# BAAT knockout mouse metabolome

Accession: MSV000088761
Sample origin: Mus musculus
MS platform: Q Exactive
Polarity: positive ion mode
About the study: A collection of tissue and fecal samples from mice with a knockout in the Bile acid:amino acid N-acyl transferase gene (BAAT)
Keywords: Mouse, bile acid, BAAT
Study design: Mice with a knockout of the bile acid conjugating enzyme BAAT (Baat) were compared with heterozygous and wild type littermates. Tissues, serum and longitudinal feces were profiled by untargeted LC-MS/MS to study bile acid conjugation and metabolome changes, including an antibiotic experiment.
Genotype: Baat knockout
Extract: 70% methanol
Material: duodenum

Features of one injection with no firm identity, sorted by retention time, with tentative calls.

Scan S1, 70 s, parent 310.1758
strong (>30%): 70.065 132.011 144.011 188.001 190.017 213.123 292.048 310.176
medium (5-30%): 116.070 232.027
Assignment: [M+H]+ of C15H23N3O4; probably Pro-Pro-Pro, O=C(O)C1CCCN1C(=O)C1CCCN1C(=O)C1CCCN1 or a near isomer. Much of the strong signal is not assigned to this ion.

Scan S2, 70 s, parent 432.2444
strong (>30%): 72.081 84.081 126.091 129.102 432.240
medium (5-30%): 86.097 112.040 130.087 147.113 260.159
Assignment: Tentative composition C18H34N5O7+. Likely class: Polypeptides. Confidence 0.66.
Assigned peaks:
  72.081 C4H10N+
  84.081 C5H10N+
  86.097 C5H12N+
  112.040 C5H6NO2+
  126.091 C7H12NO+
  129.102 C6H13N2O+
  130.087 C6H12NO2+
  147.113 C6H15N2O2+
  260.159 C11H22N3O4+
  432.240 C18H34N5O7+ precursor

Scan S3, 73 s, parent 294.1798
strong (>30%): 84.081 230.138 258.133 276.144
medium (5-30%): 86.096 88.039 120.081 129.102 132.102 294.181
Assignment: Likely formula C15H23N3O3 ([M+H]+, ion C15H24N3O3+). Confidence 0.88.
Candidates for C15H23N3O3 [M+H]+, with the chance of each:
  Lysylphenylalanine, NCCCCC(N)C(=O)NC(Cc1ccccc1)C(=O)O, p=0.47
  phenylalanyllysine, NCCCCC(NC(=O)C(N)Cc1ccccc1)C(=O)O, p=0.06
  not listed, p=0.47
Assigned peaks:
  84.081 C5H10N+
  86.096 C5H12N+
  88.039 C3H6NO2+
  120.081 C8H10N+
  129.102 C6H13N2O+
  132.102 C6H14NO2+
  294.181 C15H24N3O3+ precursor

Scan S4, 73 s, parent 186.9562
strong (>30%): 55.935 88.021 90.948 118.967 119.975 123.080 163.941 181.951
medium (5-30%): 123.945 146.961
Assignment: Likely inorganic or metal-containing ion. Confidence 0.80.

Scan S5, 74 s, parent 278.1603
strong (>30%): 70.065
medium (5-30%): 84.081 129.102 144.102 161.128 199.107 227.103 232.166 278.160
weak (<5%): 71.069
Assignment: Likely formula C12H23NO6 ([M+H]+, ion C12H24NO6+). Likely class: Carboxylic acids and derivatives. This scan alone may not settle the call. Confidence 0.87.
Assigned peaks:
  70.065 C4H8N+
  84.081 C5H10N+
  144.102 C7H14NO2+
  278.160 C12H24NO6+ precursor

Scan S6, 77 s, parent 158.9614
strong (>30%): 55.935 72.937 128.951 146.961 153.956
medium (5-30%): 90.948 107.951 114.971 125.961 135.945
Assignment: Likely inorganic or metal-containing ion. Confidence 0.80.

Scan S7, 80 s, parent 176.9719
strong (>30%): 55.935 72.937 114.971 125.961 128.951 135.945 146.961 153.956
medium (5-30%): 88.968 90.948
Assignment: Likely inorganic or metal-containing ion. Confidence 0.80.

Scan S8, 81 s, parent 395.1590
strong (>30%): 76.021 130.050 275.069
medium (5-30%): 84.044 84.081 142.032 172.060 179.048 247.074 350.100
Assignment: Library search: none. Tentative formulas, best first: C14H27N4O7S+ (score 0.26, explains 89%). Low-mass fragments fit 130.050 C5H8NO3+, 84.081 C5H10N+, 84.044 C4H6NO+. Possible markers: 84.044 (glutamate or glutamine fragment).
